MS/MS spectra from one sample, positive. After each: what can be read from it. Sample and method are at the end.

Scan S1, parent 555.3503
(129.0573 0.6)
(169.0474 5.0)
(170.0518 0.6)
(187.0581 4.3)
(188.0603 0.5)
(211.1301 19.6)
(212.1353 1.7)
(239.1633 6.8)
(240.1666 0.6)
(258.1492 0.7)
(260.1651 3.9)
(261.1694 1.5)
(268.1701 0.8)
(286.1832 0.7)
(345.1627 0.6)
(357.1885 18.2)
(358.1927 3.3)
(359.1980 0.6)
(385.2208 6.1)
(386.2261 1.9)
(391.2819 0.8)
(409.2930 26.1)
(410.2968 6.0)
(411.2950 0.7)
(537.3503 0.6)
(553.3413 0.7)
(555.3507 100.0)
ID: Tentatively CCCCCCCCCC(CC(=O)O)OC(=O)CC(CCCCCCC)OC1OC(C)C(O)C(O)C1O or a related isomer (C28H52O9, [M+Na]+). Class: Fatty Acyls. Retention time: 484 s.
Peak formulas, by exact mass: 555.3507 C28H52NaO9+ (precursor) | 239.1633 C14H23O3+ | 211.1301 C10H20NaO3+ | 187.0581 C6H12NaO5+ | 169.0474 C6H10NaO4+
Ranked candidates for C28H52O9 [M+Na]+: 0.40 CCCCCCCCCC(CC(=O)O)OC(=O)CC(CCCCCCC)OC1OC(C)C(O)C(O)C1O | 0.15 CCCCCCCCCC(CC(=O)OC(CCCCCCC)CC(=O)O)OC1OC(C)C(O)C(O)C1O | 0.45 other

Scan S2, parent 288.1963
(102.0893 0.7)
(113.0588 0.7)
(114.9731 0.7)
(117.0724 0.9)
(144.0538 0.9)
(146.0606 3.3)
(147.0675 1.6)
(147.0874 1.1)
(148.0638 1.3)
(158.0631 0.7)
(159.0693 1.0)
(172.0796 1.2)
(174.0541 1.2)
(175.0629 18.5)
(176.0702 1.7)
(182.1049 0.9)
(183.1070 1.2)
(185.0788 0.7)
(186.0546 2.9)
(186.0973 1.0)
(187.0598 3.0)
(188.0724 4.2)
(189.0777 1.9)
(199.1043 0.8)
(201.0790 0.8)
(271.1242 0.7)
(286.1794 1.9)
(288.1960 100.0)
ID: Composition C18H26NO2+; not identified further. This scan alone may not settle the call. Retention time: 478 s.
Peak formulas, by exact mass: 288.1960 C18H26NO2+ (precursor) | 176.0702 C10H10NO2+ loss of C8H16 | 175.0629 C10H9NO2+• | 174.0541 C10H8NO2+ loss of C8H18 | 146.0606 C9H8NO+ loss of C9H18O

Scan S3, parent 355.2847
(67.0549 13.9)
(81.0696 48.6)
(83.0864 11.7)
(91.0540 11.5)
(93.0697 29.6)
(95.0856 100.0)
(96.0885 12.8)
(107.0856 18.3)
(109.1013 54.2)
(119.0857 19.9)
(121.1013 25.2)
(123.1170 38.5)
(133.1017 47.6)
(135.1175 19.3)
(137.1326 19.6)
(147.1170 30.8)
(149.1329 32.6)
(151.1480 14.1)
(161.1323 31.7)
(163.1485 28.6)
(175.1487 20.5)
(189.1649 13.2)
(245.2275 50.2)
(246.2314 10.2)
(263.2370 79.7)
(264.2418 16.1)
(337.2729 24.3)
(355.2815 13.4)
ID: C21H39O4+; most likely C21H38O4 as [M+H]+. No structure assigned. Retention time: 477 s.
Peak formulas, by exact mass: 355.2815 C21H39O4+ (precursor) | 337.2729 C21H37O3+ loss of H2O | 263.2370 C18H31O+ loss of C3H8O3 | 245.2275 C18H29+ loss of C3H10O4 | 175.1487 C13H19+ loss of C8H20O4 | 163.1485 C12H19+ loss of C9H20O4 | 161.1323 C12H17+ loss of C9H22O4 | 151.1480 C11H19+ | 149.1329 C11H17+ | 147.1170 C11H15+ | 137.1326 C10H17+ | 135.1175 C10H15+ | 133.1017 C10H13+ | 123.1170 C9H15+ | 121.1013 C9H13+ | 119.0857 C9H11+ | 109.1013 C8H13+ | 107.0856 C8H11+ | 95.0856 C7H11+ | 93.0697 C7H9+ | 91.0540 C7H7+ | 83.0864 C6H11+ | 81.0696 C6H9+ | 67.0549 C5H7+

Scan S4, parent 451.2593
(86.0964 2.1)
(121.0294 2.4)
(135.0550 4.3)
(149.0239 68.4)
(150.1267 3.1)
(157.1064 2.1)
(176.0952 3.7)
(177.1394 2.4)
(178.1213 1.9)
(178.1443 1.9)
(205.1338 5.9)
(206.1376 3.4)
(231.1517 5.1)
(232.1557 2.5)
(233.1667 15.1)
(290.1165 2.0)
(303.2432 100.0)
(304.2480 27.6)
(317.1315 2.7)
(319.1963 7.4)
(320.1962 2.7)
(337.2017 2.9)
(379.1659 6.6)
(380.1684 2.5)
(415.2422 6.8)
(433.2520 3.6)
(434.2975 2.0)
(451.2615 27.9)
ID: Candidate ion formulas, none certain: C24H39N2O4S+ (score 0.17, explains 92%). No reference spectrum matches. Retention time: 479 s.

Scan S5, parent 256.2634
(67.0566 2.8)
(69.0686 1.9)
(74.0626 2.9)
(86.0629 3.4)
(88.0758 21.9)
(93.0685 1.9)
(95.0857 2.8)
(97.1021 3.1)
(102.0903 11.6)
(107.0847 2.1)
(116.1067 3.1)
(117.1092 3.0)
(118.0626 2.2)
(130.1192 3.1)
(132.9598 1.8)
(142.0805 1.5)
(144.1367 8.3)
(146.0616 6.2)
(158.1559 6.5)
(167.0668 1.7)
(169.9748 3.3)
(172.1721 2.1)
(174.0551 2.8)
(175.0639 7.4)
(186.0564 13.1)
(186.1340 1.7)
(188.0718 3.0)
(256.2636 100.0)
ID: C16H34NO+; most likely C16H33NO as [M+H]+. No structure assigned. Retention time: 494 s.

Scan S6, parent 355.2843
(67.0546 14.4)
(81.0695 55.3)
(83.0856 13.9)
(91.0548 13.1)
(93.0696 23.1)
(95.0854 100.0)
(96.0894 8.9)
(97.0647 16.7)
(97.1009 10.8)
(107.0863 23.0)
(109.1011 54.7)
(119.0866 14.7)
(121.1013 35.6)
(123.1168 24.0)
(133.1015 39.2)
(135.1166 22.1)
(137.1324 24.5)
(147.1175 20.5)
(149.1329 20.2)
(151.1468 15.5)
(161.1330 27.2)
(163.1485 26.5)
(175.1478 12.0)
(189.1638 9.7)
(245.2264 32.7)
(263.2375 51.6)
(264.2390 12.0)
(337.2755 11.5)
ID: C21H39O4+; most likely C21H38O4 as [M+H]+. No structure assigned. Retention time: 480 s.
Peak formulas, by exact mass: 337.2755 C21H37O3+ loss of H2O | 263.2375 C18H31O+ loss of C3H8O3 | 245.2264 C18H29+ loss of C3H10O4 | 189.1638 C14H21+ loss of C7H18O4 | 175.1478 C13H19+ loss of C8H20O4 | 163.1485 C12H19+ loss of C9H20O4 | 161.1330 C12H17+ loss of C9H22O4 | 151.1468 C11H19+ | 149.1329 C11H17+ | 147.1175 C11H15+ | 137.1324 C10H17+ | 135.1166 C10H15+ | 133.1015 C10H13+ | 123.1168 C9H15+ | 121.1013 C9H13+ | 109.1011 C8H13+ | 107.0863 C8H11+ | 97.1009 C7H13+ | 97.0647 C6H9O+ | 95.0854 C7H11+ | 93.0696 C7H9+ | 91.0548 C7H7+ | 83.0856 C6H11+ | 81.0695 C6H9+ | 67.0546 C5H7+

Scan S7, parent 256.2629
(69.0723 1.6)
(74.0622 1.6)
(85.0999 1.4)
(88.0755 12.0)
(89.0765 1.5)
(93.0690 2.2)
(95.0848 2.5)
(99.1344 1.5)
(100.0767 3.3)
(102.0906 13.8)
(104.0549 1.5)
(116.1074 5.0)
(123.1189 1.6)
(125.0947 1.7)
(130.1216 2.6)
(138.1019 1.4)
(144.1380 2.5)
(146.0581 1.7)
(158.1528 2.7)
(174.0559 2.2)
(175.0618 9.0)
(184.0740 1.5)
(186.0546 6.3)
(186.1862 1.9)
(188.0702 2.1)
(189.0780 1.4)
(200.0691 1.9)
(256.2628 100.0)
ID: C16H34NO+; most likely C16H33NO as [M+H]+. No structure assigned. Retention time: 495 s.
Peak formulas, by exact mass: 256.2628 C16H34NO+ (precursor) | 186.1862 C11H24NO+ loss of C5H10 | 158.1528 C9H20NO+ loss of C7H14 | 144.1380 C8H18NO+ loss of C8H16 | 130.1216 C7H16NO+ loss of C9H18 | 116.1074 C6H14NO+ loss of C10H20 | 102.0906 C5H12NO+ loss of C11H22 | 95.0848 C7H11+ loss of C9H23NO | 93.0690 C7H9+ loss of C9H25NO | 88.0755 C4H10NO+ loss of C12H24

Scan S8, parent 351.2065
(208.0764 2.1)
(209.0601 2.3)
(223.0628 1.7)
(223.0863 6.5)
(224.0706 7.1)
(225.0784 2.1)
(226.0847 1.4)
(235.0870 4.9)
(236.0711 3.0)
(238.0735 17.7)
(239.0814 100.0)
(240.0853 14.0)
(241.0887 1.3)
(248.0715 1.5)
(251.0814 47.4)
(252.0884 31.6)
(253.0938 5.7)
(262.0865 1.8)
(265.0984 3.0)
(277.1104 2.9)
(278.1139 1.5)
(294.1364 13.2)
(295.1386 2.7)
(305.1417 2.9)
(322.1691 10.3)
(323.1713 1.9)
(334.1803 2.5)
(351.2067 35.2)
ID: Likely 1,4-Bis(butylamino)anthracene-9,10-dione, CCCCNc1ccc(NCCCC)c2c1C(=O)c1ccccc1C2=O or a close isomer (C22H26N2O2, [M+H]+). Class: Anthracenes. Retention time: 506 s.
Peak formulas, by exact mass: 351.2067 C22H27N2O2+ (precursor) | 322.1691 C20H22N2O2+• | 294.1364 C18H18N2O2+• | 252.0884 C15H12N2O2+• | 251.0814 C15H11N2O2+ loss of C7H16 | 239.0814 C14H11N2O2+ loss of C8H16 | 238.0735 C14H10N2O2+• | 235.0870 C15H11N2O+ loss of C7H16O | 224.0706 C14H10NO2+ loss of C8H17N | 223.0863 C14H11N2O+ loss of C8H16O
Ranked candidates for C22H26N2O2 [M+H]+: 0.18 1,4-Bis(butylamino)anthracene-9,10-dione, CCCCNc1ccc(NCCCC)c2c1C(=O)c1ccccc1C2=O | 0.16 1-amino-4-(octylamino)anthracene-9,10-dione, CCCCCCCCNc1ccc(N)c2c1C(=O)c1ccccc1C2=O | 0.66 other

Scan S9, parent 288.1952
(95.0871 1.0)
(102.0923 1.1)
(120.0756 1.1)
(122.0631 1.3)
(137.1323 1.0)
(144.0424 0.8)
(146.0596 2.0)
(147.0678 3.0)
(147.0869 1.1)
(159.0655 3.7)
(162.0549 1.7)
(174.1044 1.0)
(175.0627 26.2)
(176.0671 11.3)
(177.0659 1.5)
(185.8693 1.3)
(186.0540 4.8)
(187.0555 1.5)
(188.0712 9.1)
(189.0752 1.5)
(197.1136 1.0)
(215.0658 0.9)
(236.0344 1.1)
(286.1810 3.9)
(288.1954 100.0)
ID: Composition C18H26NO2+; not identified further. Class: Quinolines and derivatives. This scan alone may not settle the call. Retention time: 488 s.
Peak formulas, by exact mass: 288.1954 C18H26NO2+ (precursor) | 188.0712 C11H10NO2+ loss of C7H16 | 175.0627 C10H9NO2+• | 162.0549 C9H8NO2+ loss of C9H18 | 147.0678 C9H9NO+• | 146.0596 C9H8NO+ loss of C9H18O

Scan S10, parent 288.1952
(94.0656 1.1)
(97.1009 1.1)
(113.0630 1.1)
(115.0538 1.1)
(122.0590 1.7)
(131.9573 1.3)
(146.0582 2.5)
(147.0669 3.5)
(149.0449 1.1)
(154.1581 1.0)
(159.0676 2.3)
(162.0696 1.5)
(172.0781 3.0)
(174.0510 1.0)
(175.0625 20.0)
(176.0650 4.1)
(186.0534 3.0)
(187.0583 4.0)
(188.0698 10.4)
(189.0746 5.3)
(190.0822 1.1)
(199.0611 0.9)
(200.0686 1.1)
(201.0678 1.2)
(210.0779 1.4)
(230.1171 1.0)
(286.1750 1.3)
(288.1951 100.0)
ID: Composition C18H26NO2+; not identified further. This scan alone may not settle the call. Retention time: 490 s.
Peak formulas, by exact mass: 288.1951 C18H26NO2+ (precursor) | 230.1171 C14H16NO2+ loss of C4H10 | 188.0698 C11H10NO2+ loss of C7H16 | 175.0625 C10H9NO2+• | 159.0676 C10H9NO+• | 154.1581 C10H20N+ loss of C8H6O2 | 147.0669 C9H9NO+• | 122.0590 C7H8NO+ loss of C11H18O | 115.0538 C9H7+ loss of C9H19NO2 | 97.1009 C7H13+ loss of C11H13NO2 | 94.0656 C6H8N+ loss of C12H18O2

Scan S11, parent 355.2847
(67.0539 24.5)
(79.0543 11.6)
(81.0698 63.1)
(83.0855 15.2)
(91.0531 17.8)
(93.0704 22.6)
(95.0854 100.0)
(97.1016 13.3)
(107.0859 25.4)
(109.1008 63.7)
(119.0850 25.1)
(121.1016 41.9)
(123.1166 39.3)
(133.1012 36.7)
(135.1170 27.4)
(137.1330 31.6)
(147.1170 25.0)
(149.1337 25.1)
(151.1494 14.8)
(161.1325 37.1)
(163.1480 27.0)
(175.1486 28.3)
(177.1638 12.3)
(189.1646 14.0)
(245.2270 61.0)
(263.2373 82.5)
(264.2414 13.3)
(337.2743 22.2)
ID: C21H39O4+; most likely C21H38O4 as [M+H]+. No structure assigned. Retention time: 478 s.
Peak formulas, by exact mass: 337.2743 C21H37O3+ loss of H2O | 263.2373 C18H31O+ loss of C3H8O3 | 245.2270 C18H29+ loss of C3H10O4 | 189.1646 C14H21+ loss of C7H18O4 | 177.1638 C13H21+ loss of C8H18O4 | 175.1486 C13H19+ loss of C8H20O4 | 163.1480 C12H19+ loss of C9H20O4 | 161.1325 C12H17+ loss of C9H22O4 | 147.1170 C11H15+ | 137.1330 C10H17+ | 135.1170 C10H15+ | 133.1012 C10H13+ | 123.1166 C9H15+ | 121.1016 C9H13+ | 119.0850 C9H11+ | 109.1008 C8H13+ | 107.0859 C8H11+ | 97.1016 C7H13+ | 95.0854 C7H11+ | 93.0704 C7H9+ | 91.0531 C7H7+ | 83.0855 C6H11+ | 81.0698 C6H9+ | 79.0543 C6H7+ | 67.0539 C5H7+

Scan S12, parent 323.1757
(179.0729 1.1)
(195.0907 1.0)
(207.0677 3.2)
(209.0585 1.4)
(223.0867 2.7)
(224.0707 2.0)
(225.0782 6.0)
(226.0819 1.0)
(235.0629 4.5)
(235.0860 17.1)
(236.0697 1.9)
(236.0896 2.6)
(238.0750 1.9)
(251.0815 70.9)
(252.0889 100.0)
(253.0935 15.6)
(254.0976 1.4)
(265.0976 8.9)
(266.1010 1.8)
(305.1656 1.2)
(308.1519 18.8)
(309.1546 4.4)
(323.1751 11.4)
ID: Tentatively 1-(methylamino)-4-(pentylamino)anthracene-9,10-dione, CCCCCNc1ccc(NC)c2c1C(=O)c1ccccc1C2=O or a related isomer (C20H22N2O2, [M+H]+). Class: Anthracenes. Retention time: 485 s.
Peak formulas, by exact mass: 323.1751 C20H23N2O2+ (precursor) | 308.1519 C19H20N2O2+• | 265.0976 C16H13N2O2+ loss of C4H10 | 252.0889 C15H12N2O2+• | 251.0815 C15H11N2O2+ loss of C5H12 | 235.0860 C15H11N2O+ loss of C5H12O
Ranked candidates for C20H22N2O2 [M+H]+: 0.13 1-(methylamino)-4-(pentylamino)anthracene-9,10-dione, CCCCCNc1ccc(NC)c2c1C(=O)c1ccccc1C2=O | 0.87 other

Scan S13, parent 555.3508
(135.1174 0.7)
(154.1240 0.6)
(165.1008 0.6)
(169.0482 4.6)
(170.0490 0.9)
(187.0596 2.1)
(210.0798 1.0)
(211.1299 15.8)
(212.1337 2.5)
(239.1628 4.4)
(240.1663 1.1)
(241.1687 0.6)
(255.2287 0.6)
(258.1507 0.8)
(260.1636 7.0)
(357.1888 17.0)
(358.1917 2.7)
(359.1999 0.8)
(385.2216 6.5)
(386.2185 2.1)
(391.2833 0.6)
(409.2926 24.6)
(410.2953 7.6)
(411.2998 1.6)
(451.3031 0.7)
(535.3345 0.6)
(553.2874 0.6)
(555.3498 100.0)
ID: Tentatively CCCCCCCCCC(CC(=O)O)OC(=O)CC(CCCCCCC)OC1OC(C)C(O)C(O)C1O or a related isomer (C28H52O9, [M+Na]+). Class: Fatty Acyls. Retention time: 482 s.
Peak formulas, by exact mass: 555.3498 C28H52NaO9+ (precursor) | 409.2926 C22H42NaO5+ loss of C6H10O4 | 211.1299 C10H20NaO3+ | 187.0596 C8H11O5+ | 169.0482 C8H9O4+
Ranked candidates for C28H52O9 [M+Na]+: 0.40 CCCCCCCCCC(CC(=O)O)OC(=O)CC(CCCCCCC)OC1OC(C)C(O)C(O)C1O | 0.15 CCCCCCCCCC(CC(=O)OC(CCCCCCC)CC(=O)O)OC1OC(C)C(O)C(O)C1O | 0.45 other

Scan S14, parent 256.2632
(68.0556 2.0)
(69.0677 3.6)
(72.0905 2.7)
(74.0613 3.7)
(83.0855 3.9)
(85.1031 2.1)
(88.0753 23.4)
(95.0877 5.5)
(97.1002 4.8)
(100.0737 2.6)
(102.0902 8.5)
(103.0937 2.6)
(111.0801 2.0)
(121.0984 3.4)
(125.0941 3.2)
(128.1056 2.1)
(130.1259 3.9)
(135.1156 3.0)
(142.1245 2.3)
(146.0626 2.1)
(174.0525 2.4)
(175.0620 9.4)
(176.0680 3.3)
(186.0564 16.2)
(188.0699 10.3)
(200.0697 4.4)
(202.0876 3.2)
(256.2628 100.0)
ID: C16H34NO+; most likely C16H33NO as [M+H]+. No structure assigned. Retention time: 498 s.

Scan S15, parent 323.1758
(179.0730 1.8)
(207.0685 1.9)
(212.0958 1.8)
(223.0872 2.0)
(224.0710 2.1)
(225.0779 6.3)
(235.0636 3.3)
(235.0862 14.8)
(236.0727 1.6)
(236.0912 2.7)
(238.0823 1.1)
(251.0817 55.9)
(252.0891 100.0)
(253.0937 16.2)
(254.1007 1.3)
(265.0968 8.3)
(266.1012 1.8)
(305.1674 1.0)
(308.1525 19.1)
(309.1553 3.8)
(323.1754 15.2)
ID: Tentatively 1-(methylamino)-4-(pentylamino)anthracene-9,10-dione, CCCCCNc1ccc(NC)c2c1C(=O)c1ccccc1C2=O or a related isomer (C20H22N2O2, [M+H]+). Class: Anthracenes. Retention time: 482 s.
Peak formulas, by exact mass: 323.1754 C20H23N2O2+ (precursor) | 308.1525 C19H20N2O2+• | 265.0968 C16H13N2O2+ loss of C4H10 | 252.0891 C15H12N2O2+• | 251.0817 C15H11N2O2+ loss of C5H12 | 235.0862 C15H11N2O+ loss of C5H12O
Ranked candidates for C20H22N2O2 [M+H]+: 0.13 1-(methylamino)-4-(pentylamino)anthracene-9,10-dione, CCCCCNc1ccc(NC)c2c1C(=O)c1ccccc1C2=O | 0.87 other

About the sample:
Sample origin: Pseudomonas aeruginosa
Instrument: impact
Study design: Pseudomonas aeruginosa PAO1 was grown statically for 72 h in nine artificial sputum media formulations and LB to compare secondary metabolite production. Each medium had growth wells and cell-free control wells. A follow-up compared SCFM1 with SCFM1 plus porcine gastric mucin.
Time: 72 h
Setting: static 24-well plate, 37 C
Porcine gastric mucin % w/v: 0.5
Strain: PAO1
Medium: Winstanley artificial sputum medium
Project: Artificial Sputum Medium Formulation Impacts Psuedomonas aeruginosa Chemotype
